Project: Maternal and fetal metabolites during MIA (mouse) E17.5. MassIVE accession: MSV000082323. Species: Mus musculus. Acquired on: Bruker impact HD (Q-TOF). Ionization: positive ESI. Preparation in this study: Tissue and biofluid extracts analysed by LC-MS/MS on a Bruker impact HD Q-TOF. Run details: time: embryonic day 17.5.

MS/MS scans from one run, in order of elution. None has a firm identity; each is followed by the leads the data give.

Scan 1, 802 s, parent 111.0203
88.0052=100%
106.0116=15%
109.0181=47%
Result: Tentative composition C2H8O3P+.

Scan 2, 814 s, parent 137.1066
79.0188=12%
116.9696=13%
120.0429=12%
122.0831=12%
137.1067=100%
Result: Tentative composition C8H13N2+.

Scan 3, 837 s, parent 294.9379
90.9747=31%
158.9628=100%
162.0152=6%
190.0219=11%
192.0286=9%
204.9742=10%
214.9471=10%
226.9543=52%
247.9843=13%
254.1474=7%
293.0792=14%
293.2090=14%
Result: Reads as salt cluster ion (C4O4F6Na3+). Estimated probability 0.97.

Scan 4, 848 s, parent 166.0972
80.9482=16%
81.0428=11%
107.0457=12%
124.0870=73% = C6H10N3+ (loss of C2H2O)
125.0728=14%
149.0809=5%
166.0978=100% = precursor
Result: Tentative composition C8H12N3O+. This scan alone may not settle the call. Estimated probability 0.62.

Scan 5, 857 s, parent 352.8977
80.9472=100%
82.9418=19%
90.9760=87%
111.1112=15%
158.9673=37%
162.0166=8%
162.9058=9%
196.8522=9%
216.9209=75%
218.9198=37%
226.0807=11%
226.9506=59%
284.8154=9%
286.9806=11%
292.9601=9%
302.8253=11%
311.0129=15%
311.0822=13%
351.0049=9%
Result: Reads as inorganic or metal-containing ion. Estimated probability 0.80.

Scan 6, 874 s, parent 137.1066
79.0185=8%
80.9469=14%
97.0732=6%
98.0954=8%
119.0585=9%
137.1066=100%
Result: Tentative composition C8H13N2+. This scan alone may not settle the call.

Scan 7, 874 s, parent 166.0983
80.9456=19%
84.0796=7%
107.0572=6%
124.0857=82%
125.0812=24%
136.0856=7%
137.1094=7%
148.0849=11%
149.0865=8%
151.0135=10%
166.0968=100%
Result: Formula candidates: C8H12N3O+ 0.55. Top candidate: [M+H]+ of C8H11N3O. Under C8H12N3O+: assigned ions: 136.0856 C7H10N3+, 124.0857 C6H10N3+, 84.0796 C5H10N+.

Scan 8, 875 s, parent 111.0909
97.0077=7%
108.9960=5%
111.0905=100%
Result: Tentative composition C6H11N2+. This scan alone may not settle the call.

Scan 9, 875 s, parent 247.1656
80.9471=35%
101.0678=7%
107.9593=5%
124.0861=100% = C6H10N3+
125.0867=10%
135.9729=12%
148.0870=21% = C8H10N3+ (loss of C4H9N3)
165.1107=7%
188.9946=9%
189.1137=7% = C10H13N4+ (loss of C2H6N2)
206.1382=13%
247.1657=39% = precursor
Result: Tentative composition C12H19N6+. This scan alone may not settle the call. Estimated probability 0.72.

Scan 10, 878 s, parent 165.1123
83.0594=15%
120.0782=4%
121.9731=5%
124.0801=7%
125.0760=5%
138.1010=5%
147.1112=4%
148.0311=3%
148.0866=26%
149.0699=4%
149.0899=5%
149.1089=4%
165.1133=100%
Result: Tentative composition C8H13N4+. This scan alone may not settle the call.

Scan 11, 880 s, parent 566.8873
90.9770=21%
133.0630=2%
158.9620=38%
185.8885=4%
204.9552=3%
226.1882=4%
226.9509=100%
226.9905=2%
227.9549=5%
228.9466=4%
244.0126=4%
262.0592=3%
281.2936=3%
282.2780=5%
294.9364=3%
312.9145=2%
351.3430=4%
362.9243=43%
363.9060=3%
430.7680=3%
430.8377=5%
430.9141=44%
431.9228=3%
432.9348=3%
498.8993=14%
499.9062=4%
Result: Reads as inorganic or metal-containing ion. Estimated probability 0.80.

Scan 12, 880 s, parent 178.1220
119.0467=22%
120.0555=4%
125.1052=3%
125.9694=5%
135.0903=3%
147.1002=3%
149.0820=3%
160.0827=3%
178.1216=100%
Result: The ion is C11H16NO+. This scan alone may not settle the call.

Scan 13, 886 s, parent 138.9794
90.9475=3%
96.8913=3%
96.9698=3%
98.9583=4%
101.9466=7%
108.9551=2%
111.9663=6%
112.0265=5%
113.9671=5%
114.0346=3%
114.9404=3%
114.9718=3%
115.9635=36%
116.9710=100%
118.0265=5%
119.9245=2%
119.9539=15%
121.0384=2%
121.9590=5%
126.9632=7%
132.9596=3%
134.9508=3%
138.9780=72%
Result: Reads as inorganic or metal-containing ion. Estimated probability 0.80.

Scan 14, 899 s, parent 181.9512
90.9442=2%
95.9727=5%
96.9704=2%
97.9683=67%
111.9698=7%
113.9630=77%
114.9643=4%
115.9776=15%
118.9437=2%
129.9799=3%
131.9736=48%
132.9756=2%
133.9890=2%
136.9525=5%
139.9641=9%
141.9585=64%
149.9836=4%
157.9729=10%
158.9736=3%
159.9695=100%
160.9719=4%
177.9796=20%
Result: Reads as inorganic or metal-containing ion. Estimated probability 0.80.

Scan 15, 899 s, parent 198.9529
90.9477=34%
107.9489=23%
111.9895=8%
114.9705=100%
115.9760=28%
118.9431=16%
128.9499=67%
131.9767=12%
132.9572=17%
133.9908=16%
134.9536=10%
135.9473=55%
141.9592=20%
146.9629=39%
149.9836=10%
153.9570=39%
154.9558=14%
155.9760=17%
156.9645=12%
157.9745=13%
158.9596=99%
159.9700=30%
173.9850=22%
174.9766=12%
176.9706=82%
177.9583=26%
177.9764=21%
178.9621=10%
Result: Tentative composition CH6NaO6P2+. This ion alone may not settle the call. Much of the strong signal is not assigned to this ion.
